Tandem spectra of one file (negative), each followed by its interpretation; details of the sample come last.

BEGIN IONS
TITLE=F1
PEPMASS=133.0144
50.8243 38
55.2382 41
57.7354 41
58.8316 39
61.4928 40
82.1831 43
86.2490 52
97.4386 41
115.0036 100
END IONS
Ion formula C4H5O5-; adduct and structure open. A better scan would help confirm this. Some main peaks are unassigned, so the spectrum may be mixed. Elutes at 1.2 min. CE 30.

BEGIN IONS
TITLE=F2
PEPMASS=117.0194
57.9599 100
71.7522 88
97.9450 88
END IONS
Ion formula C4H5O4-; adduct and structure open. A better scan would help confirm this. Some main peaks are unassigned, so the spectrum may be mixed. Elutes at 1.2 min. CE 30.

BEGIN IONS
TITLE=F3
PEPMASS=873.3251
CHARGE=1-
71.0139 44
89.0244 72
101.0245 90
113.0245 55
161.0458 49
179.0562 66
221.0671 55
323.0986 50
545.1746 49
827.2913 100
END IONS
Unassigned. Elutes at 1.3 min. CE 30.

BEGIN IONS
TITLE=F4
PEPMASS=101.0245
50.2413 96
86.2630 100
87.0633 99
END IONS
Ion formula C4H5O3-; adduct and structure open. A better scan would help confirm this. Some main peaks are unassigned, so the spectrum may be mixed. Elutes at 1.3 min. CE 30.

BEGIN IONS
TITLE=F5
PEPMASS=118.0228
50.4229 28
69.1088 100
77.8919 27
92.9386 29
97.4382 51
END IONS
Ion formula probably C4H5O4-. The selected precursor is its M+1 isotope peak. Elutes at 1.4 min. CE 30.

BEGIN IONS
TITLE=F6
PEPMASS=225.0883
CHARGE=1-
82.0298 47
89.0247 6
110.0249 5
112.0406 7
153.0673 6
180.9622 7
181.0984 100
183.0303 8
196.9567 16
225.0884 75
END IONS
Tentatively PyroGlu-Pro, O=C1CCC(C(=O)N2CCCC2C(=O)O)N1 or a related isomer (C10H14N2O4, [M-H]-). Elutes at 1.4 min. CE 30.
Ranked candidates for C10H14N2O4 [M-H]-: 0.53 PyroGlu-Pro, O=C1CCC(C(=O)N2CCCC2C(=O)O)N1 | 0.05 CC1NC(C(=O)N2CCCC2C(=O)O)=CO1 | 0.42 something else
Assigned peaks: 225.0884 C10H13N2O4- (precursor) | 181.0984 C9H13N2O2- (CO2 lost) | 153.0673 C7H9N2O2- (C3H4O2 lost) | 112.0406 C5H6NO2- | 110.0249 C5H4NO2- | 89.0247 C3H5O3- | 82.0298 C4H4NO-

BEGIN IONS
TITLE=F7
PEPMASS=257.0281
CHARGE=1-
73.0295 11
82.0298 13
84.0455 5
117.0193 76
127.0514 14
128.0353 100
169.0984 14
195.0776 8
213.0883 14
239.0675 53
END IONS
Ion formula C8H10NaO8-; adduct and structure open. This ion alone may not settle the call. Some main peaks are unassigned, so the spectrum may be mixed. The spectrum may be mixed. Elutes at 1.4 min. CE 30.

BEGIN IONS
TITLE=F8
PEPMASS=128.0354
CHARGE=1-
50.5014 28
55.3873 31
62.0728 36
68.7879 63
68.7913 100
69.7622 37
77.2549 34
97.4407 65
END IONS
Ion formula C5H6NO3-; adduct and structure open. A better scan would help confirm this. Some main peaks are unassigned, so the spectrum may be mixed. Elutes at 1.4 min. CE 30.

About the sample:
Acquired on: Thermo Scientific Q Exactive Plus
